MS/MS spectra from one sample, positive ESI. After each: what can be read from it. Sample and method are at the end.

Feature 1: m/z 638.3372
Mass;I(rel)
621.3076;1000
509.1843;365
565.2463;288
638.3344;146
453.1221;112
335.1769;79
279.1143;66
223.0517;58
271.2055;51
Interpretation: Best ion formula, uncertain: C33H54NO7P2+. Estimated probability 0.59. Retention time: 4.9 min.
Ranked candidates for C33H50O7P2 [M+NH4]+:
  CC(C)(C)c1ccc(OP2OCC3(CO2)COP(=O)(Oc2ccc(C(C)(C)C)cc2C(C)(C)C)OC3)c(C(C)(C)C)c1: 0.39
  something else: 0.61
Assigned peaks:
  m/z 223.0517 C11H12O3P+
  m/z 271.2055 C19H27O+
  m/z 279.1143 C15H20O3P+
  m/z 335.1769 C19H28O3P+
  m/z 453.1221 C21H27O7P2+ loss of C12H27N
  m/z 509.1843 C25H35O7P2+ loss of C8H19N
  m/z 565.2463 C29H43O7P2+ loss of C4H11N
  m/z 621.3076 C33H51O7P2+ loss of NH3
  m/z 638.3344 precursor

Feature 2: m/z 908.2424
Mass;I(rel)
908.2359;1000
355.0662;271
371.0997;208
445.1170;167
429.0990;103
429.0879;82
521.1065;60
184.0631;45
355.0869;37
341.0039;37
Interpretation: Likely siloxane background ion. Estimated probability 0.95. Retention time: 7.7 min.

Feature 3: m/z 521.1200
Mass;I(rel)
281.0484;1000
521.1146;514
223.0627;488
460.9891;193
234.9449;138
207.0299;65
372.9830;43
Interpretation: Likely siloxane background ion. Estimated probability 0.95. Retention time: 4.1 min.

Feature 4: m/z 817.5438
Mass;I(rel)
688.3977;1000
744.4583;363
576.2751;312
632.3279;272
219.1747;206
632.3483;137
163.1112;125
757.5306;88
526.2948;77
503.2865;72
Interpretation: Best ion formula, uncertain: C48H73N4O7+. This scan alone may not settle the call. Estimated probability 0.69. Retention time: 5.2 min.
Assigned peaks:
  m/z 163.1112 C11H15O+
  m/z 219.1747 C15H23O+
  m/z 503.2865 C26H39N4O6+
  m/z 526.2948 C34H40NO4+
  m/z 632.3483 C37H48N2O7+•
  m/z 688.3977 C40H54N3O7+ loss of C8H19N
  m/z 744.4583 C44H62N3O7+ loss of C4H11N
  m/z 757.5306 C46H69N4O5+ loss of C2H4O2

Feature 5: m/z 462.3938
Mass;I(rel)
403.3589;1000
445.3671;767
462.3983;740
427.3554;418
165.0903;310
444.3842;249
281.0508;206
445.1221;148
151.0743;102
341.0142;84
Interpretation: Losses from the precursor: NH3 to 445.3671, H2O to 444.3842, H2O + NH3 to 427.3554. No formula scored well. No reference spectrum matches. Retention time: 3.9 min.

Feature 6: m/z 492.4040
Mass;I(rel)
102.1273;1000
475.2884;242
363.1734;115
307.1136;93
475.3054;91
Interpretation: Fragments with one fitting formula: 102.1273 C6H16N+. Ranked ion formulas (unconfirmed): C30H54NO4+ (score 0.10, explains 37%). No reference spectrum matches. Retention time: 8.9 min.

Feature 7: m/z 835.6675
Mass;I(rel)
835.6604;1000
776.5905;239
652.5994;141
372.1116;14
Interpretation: Likely formula C47H93N2O6P ([M+Na]+, ion C47H93N2NaO6P+). Estimated probability 0.85. Retention time: 7.7 min.
Assigned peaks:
  m/z 776.5905 C44H84NNaO6P+ loss of C3H9N
  m/z 835.6604 precursor

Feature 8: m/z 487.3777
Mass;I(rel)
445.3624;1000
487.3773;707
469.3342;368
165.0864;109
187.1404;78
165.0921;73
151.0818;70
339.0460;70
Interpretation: Best ion formula, uncertain: C31H51O4+. This scan alone may not settle the call. Much of the strong signal is not assigned to this ion. Retention time: 4.7 min.

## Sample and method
Study design: Plasma lipidomics of patients with metabolic syndrome across several clinic visits, compared with control subjects. Pooled plasma, experiment pools and lipid standards serve as quality controls.
Run type: pooled QC
Title: Metabolomics Workbench ST000663 - GNPS - Metabolic Syndrome Plasma Lipidomics
Tags: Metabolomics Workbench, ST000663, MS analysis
